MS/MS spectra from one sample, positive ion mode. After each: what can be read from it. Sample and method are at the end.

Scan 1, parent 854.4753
86.0966:100[C5H12N+] 70.0655:66[C4H8N+] 200.1031:50[C8H14N3O3+] 101.0713:35[C4H9N2O+] 200.1394:32[C9H18N3O2+] 228.1350:27[C10H18N3O3+] 187.1083:22[C8H15N2O3+] 84.0445:22[C4H6NO+] 136.0755:20[C8H10NO+] 243.1096:20 197.1288:20[C10H17N2O2+] 169.1339:12[C9H17N2O+] 226.0836:12[C10H8N7+] 538.2648:11 89.0713:8[C3H9N2O+] 84.0810:8[C5H10N+] 223.1082:8[C11H15N2O3+] 410.2031:8 225.0988:7[C9H13N4O3+] 72.0811:7[C4H10N+] 425.1795:7 314.1495:7[C17H20N3O3+]
Annotation: C37H64N11O12+; most likely C37H63N11O12 as [M+H]+. No structure assigned. A better scan would help confirm this. It comes off at 2.8 min.

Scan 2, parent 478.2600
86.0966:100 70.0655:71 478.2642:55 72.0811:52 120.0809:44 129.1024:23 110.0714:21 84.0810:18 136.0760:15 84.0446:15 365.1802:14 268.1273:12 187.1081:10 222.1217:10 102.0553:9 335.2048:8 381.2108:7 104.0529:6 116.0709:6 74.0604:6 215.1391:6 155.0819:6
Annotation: Small ions: 155.0819 C7H11N2O2+, 136.0760 C8H10NO+, 129.1024 C6H13N2O+, 120.0809 C8H10N+, 116.0709 C5H10NO2+, 110.0714 C5H8N3+, 102.0553 C4H8NO2+, 86.0966 C5H12N+, 84.0810 C5H10N+, 84.0446 C4H6NO+, 74.0604 C3H8NO+, 72.0811 C4H10N+, 70.0655 C4H8N+. It comes off at 2.9 min.

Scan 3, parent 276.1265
276.1269:100[C12H22NO4S+ (precursor)] 212.1107:47[C11H18NOS+ (loss of CH2O2 + H2O)] 132.0116:36[C4H6NO2S+ (loss of C8H16O2)] 230.1214:33[C11H20NO2S+ (loss of CH2O2)] 154.1230:33[C9H16NO+ (loss of C3H6O3S)] 97.0108:29[C5H5S+ (loss of C7H17NO4)] 258.1161:27[C12H20NO3S+ (loss of H2O)] 86.0061:21[C3H4NS+ (loss of C9H18O4)] 109.1014:20[C8H13+ (loss of C4H9NO4S)] 93.0700:19[C7H9+ (loss of C5H13NO4S)] 120.0809:17[C8H10N+ (loss of C4H12O4S)] 195.0841:16[C11H15OS+ (loss of CH7NO3)] 172.1336:16[C9H18NO2+ (loss of C3H4O2S)] 259.0993:15[C12H19O4S+ (loss of NH3)] 76.0218:12[C2H6NS+] 135.0807:12[C9H11O+ (loss of C3H11NO3S)] 86.9901:12[C3H3OS+ (loss of C9H19NO3)] 137.0963:10[C9H13O+ (loss of C3H9NO3S)] 86.0966:10[C5H12N+ (loss of C7H10O4S)] 69.0703:10[C5H9+] 177.0735:10[C11H13S+ (loss of CH9NO4)] 56.0500:9[C3H6N+]
Annotation: Tentatively 2-(7-carboxyheptyl)-1,3-thiazolidine-4-carboxylic acid, O=C(O)CCCCCCCC1NC(C(=O)O)CS1 (C12H21NO4S, [M+H]+). Likely class: Carboxylic acids and derivatives. It comes off at 2.8 min.
Possible structures for C12H21NO4S [M+H]+ (probability): 2-(7-carboxyheptyl)-1,3-thiazolidine-4-carboxylic acid, O=C(O)CCCCCCCC1NC(C(=O)O)CS1 68%; other 32%

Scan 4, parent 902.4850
86.0966:100[C5H12N+] 70.0655:83[C4H8N+] 304.1501:58[C12H22N3O6+] 173.0923:55[C7H13N2O3+] 215.1392:47[C10H19N2O3+] 397.2081:33 286.1763:32[C13H24N3O4+] 326.1714:32[C15H24N3O5+] 197.1287:31[C10H17N2O2+] 185.0924:29[C8H13N2O3+] 308.1610:29 185.1282:27[C9H17N2O2+] 243.1348:23 268.1661:22[C13H22N3O3+] 74.0604:22[C3H8NO+] 201.0872:21[C8H13N2O4+] 225.1237:21[C11H17N2O3+] 486.2575:21 157.1338:21[C8H17N2O+] 375.1885:21 415.2202:19 102.0551:17[C4H8NO2+]
Annotation: Ion formula probably C39H68N9O15+. It comes off at 2.8 min.

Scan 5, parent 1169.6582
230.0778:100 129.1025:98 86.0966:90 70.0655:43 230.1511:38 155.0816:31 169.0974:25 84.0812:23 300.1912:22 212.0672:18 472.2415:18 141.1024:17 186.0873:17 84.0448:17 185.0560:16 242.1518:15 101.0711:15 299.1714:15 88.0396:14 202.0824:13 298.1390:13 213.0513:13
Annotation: Small ions: 169.0974 C8H13N2O2+, 155.0816 C7H11N2O2+, 141.1024 C7H13N2O+, 129.1025 C6H13N2O+, 101.0711 C4H9N2O+, 88.0396 C3H6NO2+, 86.0966 C5H12N+, 84.0812 C5H10N+, 84.0448 C4H6NO+, 70.0655 C4H8N+. It comes off at 2.9 min.

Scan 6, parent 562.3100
86.0966:100[C5H12N+] 70.0655:52[C4H8N+] 72.0812:36[C4H10N+] 171.0766:31[C7H11N2O3+] 102.0551:25[C4H8NO2+] 300.1196:22[C12H18N3O6+] 74.0604:19[C3H8NO+] 318.1296:18[C12H20N3O7+] 201.1238:17[C9H17N2O3+] 84.0811:17[C5H10N+] 177.0550:17[C10H9O3+] 84.0447:17[C4H6NO+] 110.0715:15[C5H8N3+] 129.1024:13[C6H13N2O+] 120.0809:13[C8H10N+] 185.0923:10[C8H13N2O3+] 132.1021:10[C6H14NO2+] 136.0761:9[C8H10NO+] 159.0921:9[C10H11N2+] 60.0449:9[C2H6NO+] 189.0869:8[C7H13N2O4+] 215.1390:8[C10H19N2O3+]
Annotation: Ion formula probably C24H44N5O10+. It comes off at 2.9 min.

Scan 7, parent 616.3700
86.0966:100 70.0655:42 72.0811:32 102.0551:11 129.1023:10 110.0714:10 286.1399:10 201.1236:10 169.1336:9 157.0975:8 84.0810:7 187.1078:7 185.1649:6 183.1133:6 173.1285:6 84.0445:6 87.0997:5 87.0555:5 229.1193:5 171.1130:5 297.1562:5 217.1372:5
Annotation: Small ions: 171.1130 C8H15N2O2+, 169.1336 C9H17N2O+, 157.0975 C7H13N2O2+, 129.1023 C6H13N2O+, 110.0714 C5H8N3+, 102.0551 C4H8NO2+, 87.0555 C3H7N2O+, 86.0966 C5H12N+, 84.0810 C5H10N+, 84.0445 C4H6NO+, 72.0811 C4H10N+, 70.0655 C4H8N+. It comes off at 2.9 min.

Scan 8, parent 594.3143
86.0967:100[C5H12N+] 171.1131:34[C8H15N2O2+] 72.0812:33[C4H10N+] 143.1181:28[C7H15N2O+] 243.1343:27[C11H19N2O4+] 70.0656:26[C4H8N+] 215.1395:18[C10H19N2O3+] 293.1135:15[C14H17N2O5+] 136.0760:15[C8H10NO+] 120.0809:13[C8H10N+] 110.0715:13[C5H8N3+] 129.1025:10[C6H13N2O+] 284.1967:9[C14H26N3O3+] 84.0446:9[C4H6NO+] 84.0811:8[C5H10N+] 247.1078:8[C13H15N2O3+] 102.0552:7[C4H8NO2+] 182.0815:7[C9H12NO3+] 185.1654:7[C10H21N2O+] 74.0604:6[C3H8NO+] 101.0712:4[C4H9N2O+] 213.1609:4[C11H21N2O2+]
Annotation: Ion formula probably C28H44N5O9+. It comes off at 2.8 min.

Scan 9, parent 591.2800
70.0655:100[C4H8N+] 86.0966:77[C5H12N+] 72.0812:56[C4H10N+] 110.0715:19[C5H8N3+] 84.0446:16[C4H6NO+] 120.0812:16[C8H10N+] 84.0810:15[C5H10N+] 185.0925:12[C8H13N2O3+] 136.0761:11[C8H10NO+] 129.1025:10[C6H13N2O+] 102.0550:10[C4H8NO2+] 213.0870:10[C9H13N2O4+] 215.1394:10[C10H19N2O3+] 183.1493:9[C10H19N2O+] 101.0711:9[C4H9N2O+] 173.1289:8[C8H17N2O2+] 201.1231:8[C9H17N2O3+] 74.0605:7[C3H8NO+] 229.1549:7[C11H21N2O3+] 104.0531:7 159.0920:7[C10H11N2+] 116.0708:6[C5H10NO2+]
Annotation: C27H39N6O9+; most likely C27H38N6O9 as [M+H]+. No structure assigned. It comes off at 2.8 min.
Possible structures for C27H38N6O9 [M+H]+ (probability): CC(C)C(NC(=O)C1CCCN1C(=O)C(N)CC(=O)O)C(=O)NC(CC(N)=O)C(=O)NC(Cc1ccccc1)C(=O)O (in silico) 21%; other 79%

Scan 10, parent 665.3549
86.0966:100[C5H12N+] 72.0812:48[C4H10N+] 70.0655:32[C4H8N+] 129.1025:21[C6H13N2O+] 242.1504:19[C11H20N3O3+] 199.1808:16[C11H23N2O+] 120.0809:13[C8H10N+] 197.1288:13[C10H17N2O2+] 243.1338:12[C11H19N2O4+] 110.0714:11[C5H8N3+] 84.0810:10[C5H10N+] 215.1396:10[C10H19N2O3+] 143.0816:10[C6H11N2O2+] 102.0550:10[C4H8NO2+] 84.0446:8[C4H6NO+] 227.1759:7[C12H23N2O2+] 136.0757:6[C8H10NO+] 293.1151:5[C15H13N6O+] 87.0999:5 115.0867:4[C5H11N2O+] 229.1550:4 185.1655:4
Annotation: Ion formula probably C31H49N6O10+. It comes off at 2.9 min.

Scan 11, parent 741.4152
70.0655:100[C4H8N+] 86.0966:31[C5H12N+] 213.0874:26[C9H13N2O4+] 287.1355:15[C11H19N4O5+] 270.1089:14[C11H16N3O5+] 186.0880:13[C7H12N3O3+] 398.1678:12 183.1492:11[C10H19N2O+] 101.0712:10[C4H9N2O+] 72.0811:10[C4H10N+] 84.0445:8[C4H6NO+] 185.0921:8[C8H13N2O3+] 400.2205:8[C17H30N5O6+] 110.0716:7[C5H8N3+] 741.4194:7[C33H57N8O11+ (precursor)] 301.1139:6 211.1446:5[C11H19N2O2+] 511.2518:5[C22H35N6O8+] 129.1024:4[C6H13N2O+] 140.1434:4[C9H18N+] 269.1253:4 610.3208:4
Annotation: Ion formula probably C33H57N8O11+. A better scan would help confirm this. It comes off at 2.9 min.

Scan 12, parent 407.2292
86.0966:100[C5H12N+] 120.0809:63[C8H10N+] 166.0865:42[C9H12NO2+] 196.1447:34[C10H18N3O+] 197.1288:25[C10H17N2O2+] 70.0655:22[C4H8N+] 214.1553:18[C10H20N3O2+ (loss of C10H11NO3)] 84.0446:17[C4H6NO+] 83.0606:14[C4H7N2+] 224.1398:12[C11H18N3O2+ (loss of C9H13NO3)] 72.0812:12[C4H10N+] 389.2188:12[C20H29N4O4+ (loss of H2O)] 215.1397:11[C10H19N2O3+ (loss of C10H12N2O2)] 132.1020:11[C6H14NO2+] 129.1023:10[C6H13N2O+] 231.1131:10[C13H15N2O2+ (loss of C7H16N2O3)] 230.1292:9[C13H16N3O+ (loss of C7H15NO4)] 129.0660:8[C5H9N2O2+] 101.0710:7[C4H9N2O+] 242.1498:7[C11H20N3O3+ (loss of C9H11NO2)] 243.1342:7[C11H19N2O4+ (loss of C9H12N2O)] 84.0810:6[C5H10N+]
Annotation: Tentatively Gln-Leu-Phe, CC(C)CC(NC(=O)C(N)CCC(N)=O)C(=O)NC(Cc1ccccc1)C(=O)O or a related isomer (C20H30N4O5, [M+H]+). Likely class: Polypeptides. It comes off at 2.9 min.
Possible structures for C20H30N4O5 [M+H]+ (probability): Gln-Leu-Phe, CC(C)CC(NC(=O)C(N)CCC(N)=O)C(=O)NC(Cc1ccccc1)C(=O)O 22%; Gln-Ile-Phe, CCC(C)C(NC(=O)C(N)CCC(N)=O)C(=O)NC(Cc1ccccc1)C(=O)O 7%; other 71%

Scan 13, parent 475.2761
86.0966:100[C5H12N+] 72.0812:65[C4H10N+] 70.0656:53[C4H8N+] 187.1444:45[C9H19N2O2+] 127.0868:26[C6H11N2O+] 243.1342:25[C11H19N2O4+] 129.1024:24[C6H13N2O+] 120.0810:24[C8H10N+] 201.1236:21[C9H17N2O3+] 197.1287:20[C10H17N2O2+] 84.0810:17[C5H10N+] 215.1393:16[C10H19N2O3+] 147.1130:13[C6H15N2O2+] 286.1551:13 110.0715:13[C5H8N3+] 187.0870:12[C11H11N2O+] 84.0446:12[C4H6NO+] 159.0919:10[C10H11N2+] 130.0866:9[C6H12NO2+] 101.0711:9[C4H9N2O+] 258.1615:8 87.0999:8
Annotation: C21H39N4O8+; most likely C21H38N4O8 as [M+H]+. No structure assigned. It comes off at 2.9 min.

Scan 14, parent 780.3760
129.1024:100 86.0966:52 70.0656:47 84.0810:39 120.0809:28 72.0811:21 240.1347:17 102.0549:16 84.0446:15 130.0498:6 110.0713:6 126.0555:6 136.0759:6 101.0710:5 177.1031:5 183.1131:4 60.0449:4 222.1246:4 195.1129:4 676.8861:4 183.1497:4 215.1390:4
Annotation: Small ions: 136.0759 C8H10NO+, 130.0498 C5H8NO3+, 129.1024 C6H13N2O+, 126.0555 C6H8NO2+, 120.0809 C8H10N+, 110.0713 C5H8N3+, 102.0549 C4H8NO2+, 101.0710 C4H9N2O+, 86.0966 C5H12N+, 84.0810 C5H10N+, 84.0446 C4H6NO+, 72.0811 C4H10N+, 70.0656 C4H8N+. It comes off at 2.9 min.

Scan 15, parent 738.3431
70.0655:100[C4H8N+] 86.0967:80[C5H12N+] 738.3442:57[C34H49N7NaO10+ (precursor)] 72.0812:41[C4H10N+] 110.0714:39[C5H8N3+] 120.0811:34[C8H10N+] 129.1029:27[C6H13N2O+] 136.0760:23[C8H10NO+] 84.0446:19[C4H6NO+] 84.0809:18[C5H10N+] 538.2657:17 101.0712:15[C4H9N2O+] 363.1654:15 244.1298:14[C10H18N3O4+] 370.1740:14 159.1135:13[C7H15N2O2+] 102.0548:8[C4H8NO2+] 87.0556:8[C3H7N2O+] 104.0531:8 211.1460:7 155.0821:7[C7H11N2O2+] 141.1021:6[C7H13N2O+]
Annotation: Ion formula probably C34H49N7NaO10+. Another ion of the same compound would help confirm this. It comes off at 2.9 min.

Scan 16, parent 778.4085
70.0656:100[C4H8N+] 86.0967:49[C5H12N+] 129.1026:22[C6H13N2O+] 120.0807:22[C8H10N+] 84.0810:16[C5H10N+] 130.0651:16[C9H8N+] 74.0603:15[C3H8NO+] 216.0986:14 284.1044:14 72.0811:14[C4H10N+] 778.4003:12 136.0755:12[C8H10NO+] 110.0716:12[C5H8N3+] 84.0447:11[C4H6NO+] 159.0926:10[C10H11N2+] 102.0550:6[C4H8NO2+] 301.1302:6[C15H17N4O3+] 60.0448:6[C2H6NO+] 181.0973:6[C9H13N2O2+] 215.1401:6[C10H19N2O3+] 101.0711:5[C4H9N2O+] 199.1081:5[C9H15N2O3+]
Annotation: Ion formula probably C35H56N9O11+. Another ion of the same compound would help confirm this. It comes off at 2.8 min.

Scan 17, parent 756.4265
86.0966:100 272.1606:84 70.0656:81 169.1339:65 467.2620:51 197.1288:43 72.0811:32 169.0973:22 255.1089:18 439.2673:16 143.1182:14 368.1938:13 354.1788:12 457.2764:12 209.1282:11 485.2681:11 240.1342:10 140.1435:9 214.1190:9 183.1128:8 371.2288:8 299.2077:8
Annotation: Small ions: 169.1339 C9H17N2O+, 169.0973 C8H13N2O2+, 143.1182 C7H15N2O+, 140.1435 C9H18N+, 86.0966 C5H12N+, 72.0811 C4H10N+, 70.0656 C4H8N+. It comes off at 2.8 min.

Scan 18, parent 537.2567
120.0809:100[C8H10N+] 86.0966:96[C5H12N+] 70.0655:73[C4H8N+] 72.0811:54[C4H10N+] 84.0810:39[C5H10N+] 243.1341:34[C11H19N2O4+] 129.1023:30[C6H13N2O+] 249.1238:30[C13H17N2O3+] 84.0446:24[C4H6NO+] 110.0714:23[C5H8N3+] 277.1185:21[C14H17N2O4+] 102.0551:20[C4H8NO2+] 132.1019:19[C6H14NO2+] 197.1287:17[C10H17N2O2+] 136.0758:13[C8H10NO+] 147.0763:9[C5H11N2O3+] 186.0914:8[C12H12NO+] 261.1444:8[C11H21N2O5+] 130.0867:7[C6H12NO2+] 116.0708:6[C5H10NO2+] 183.1497:6[C10H19N2O+] 87.1000:6
Annotation: Ion formula probably C25H37N4O9+. This spectrum alone may not be enough to confirm it. It comes off at 2.8 min.

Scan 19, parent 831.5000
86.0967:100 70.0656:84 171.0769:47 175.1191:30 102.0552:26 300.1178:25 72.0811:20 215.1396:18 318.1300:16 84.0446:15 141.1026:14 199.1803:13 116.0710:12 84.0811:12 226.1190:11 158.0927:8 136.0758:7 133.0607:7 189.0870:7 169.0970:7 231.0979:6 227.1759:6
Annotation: Small ions: 171.0769 C7H11N2O3+, 158.0927 C6H12N3O2+, 141.1026 C7H13N2O+, 136.0758 C8H10NO+, 116.0710 C5H10NO2+, 102.0552 C4H8NO2+, 86.0967 C5H12N+, 84.0811 C5H10N+, 84.0446 C4H6NO+, 72.0811 C4H10N+, 70.0656 C4H8N+. It comes off at 2.8 min.

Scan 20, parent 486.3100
84.0810:100[C5H10N+] 70.0655:59[C4H8N+] 86.0966:53[C5H12N+] 129.1024:28[C6H13N2O+] 72.0811:20[C4H10N+] 245.1289:18[C14H17N2O2+] 217.1340:17[C13H17N2O+] 120.0809:15[C8H10N+] 231.1496:8[C14H19N2O+] 110.0714:7[C5H8N3+] 84.0447:6[C4H6NO+] 197.1650:6[C11H21N2O+] 469.2818:6[C26H37N4O4+ (loss of NH3)] 143.1181:5[C7H15N2O+] 458.3138:4[C25H40N5O3+ (loss of CO)] 102.0552:4[C4H8NO2+] 101.0710:4[C4H9N2O+] 136.0759:4[C8H10NO+] 183.1493:4[C10H19N2O+] 56.0500:4 486.3078:4[C26H40N5O4+ (precursor)] 361.2615:3
Annotation: C26H40N5O4+; most likely C26H39N5O4 as [M+H]+. No structure assigned. Likely class: Carboxylic acids and derivatives. It comes off at 2.8 min.
Possible structures for C26H39N5O4 [M+H]+ (probability): CC(C)CC1NC(=O)C(CCCCN)NC(=O)C(Cc2ccccc2)NC(=O)C2CCCN2C1=O (in silico) 8%; CCC(C)C1NC(=O)C(CCCCN)NC(=O)C(Cc2ccccc2)NC(=O)C2CCCN2C1=O (in silico) 6%; other 86%

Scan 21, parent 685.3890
70.0655:100[C4H8N+] 86.0966:81[C5H12N+] 129.1024:44[C6H13N2O+] 72.0812:42[C4H10N+] 183.1497:32[C10H19N2O+] 84.0810:24[C5H10N+] 136.0760:22[C8H10NO+] 101.0711:20[C4H9N2O+] 110.0716:20[C5H8N3+] 84.0448:19[C4H6NO+] 223.1086:19[C11H15N2O3+] 230.1136:17[C9H16N3O4+] 120.0808:13[C8H10N+] 211.1446:13[C11H19N2O2+] 60.0448:12[C2H6NO+] 200.1395:12[C9H18N3O2+] 87.0553:11[C3H7N2O+] 171.1134:11[C8H15N2O2+] 201.1235:10[C9H17N2O3+] 339.2038:10 228.1336:10 458.2612:10[C20H36N5O7+]
Annotation: Ion formula probably C30H53N8O10+. It comes off at 2.8 min.

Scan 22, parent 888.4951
72.0812:100[C4H10N+] 159.0920:81[C10H11N2+] 86.0966:69[C5H12N+] 204.1347:42[C8H18N3O3+] 129.1024:28[C6H13N2O+] 84.0810:27[C5H10N+] 390.2142:27 211.1444:21[C11H19N2O2+] 143.0818:20[C6H11N2O2+] 147.1130:19[C6H15N2O2+] 269.1240:18 198.0876:17[C8H12N3O3+] 187.1072:15[C8H15N2O3+] 130.0864:15[C6H12NO2+] 216.0989:14 226.1184:14[C10H16N3O3+] 258.1457:13 197.1282:13[C10H17N2O2+] 141.1021:13[C7H13N2O+] 187.0727:13[C8H7N6+] 186.1241:12[C8H16N3O2+] 70.0655:12[C4H8N+]
Annotation: Ion formula probably C41H66N11O11+. It comes off at 2.8 min.

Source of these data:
Organism: Mus musculus
Acquired on: Q Exactive
Method: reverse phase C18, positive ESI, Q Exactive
Extract: methanol-water (1:1)
Dataset: ABX 3D Mouse Plates 1-16
